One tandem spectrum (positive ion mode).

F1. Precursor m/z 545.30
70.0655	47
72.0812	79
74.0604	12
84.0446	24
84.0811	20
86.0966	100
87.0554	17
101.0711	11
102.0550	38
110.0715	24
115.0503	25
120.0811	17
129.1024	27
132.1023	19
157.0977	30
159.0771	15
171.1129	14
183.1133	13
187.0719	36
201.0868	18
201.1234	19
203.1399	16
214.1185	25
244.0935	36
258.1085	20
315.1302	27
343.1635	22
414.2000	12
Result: By mass alone: 171.1129 C8H15N2O2+, 159.0771 C6H11N2O3+, 157.0977 C7H13N2O2+, 132.1023 C6H14NO2+, 120.0811 C8H10N+, 115.0503 C4H7N2O2+, 110.0715 C5H8N3+, 102.0550 C4H8NO2+, 101.0711 C4H9N2O+, 87.0554 C3H7N2O+, 86.0966 C5H12N+, 84.0811 C5H10N+, 84.0446 C4H6NO+, 74.0604 C3H8NO+, 72.0812 C4H10N+, 70.0655 C4H8N+. Often a marker: 120.0811 (phenylalanine immonium), 110.0715 (histidine immonium), 86.0966 (leucine or isoleucine immonium); isomers are possible. RT = 2.2 min

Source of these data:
Organism or sample type: Mus musculus
MS platform: Q Exactive
Method: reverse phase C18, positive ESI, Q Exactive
Material: caecum
Extract: methanol-water (1:1)
Project: ABX 3D Mouse Plates 1-16
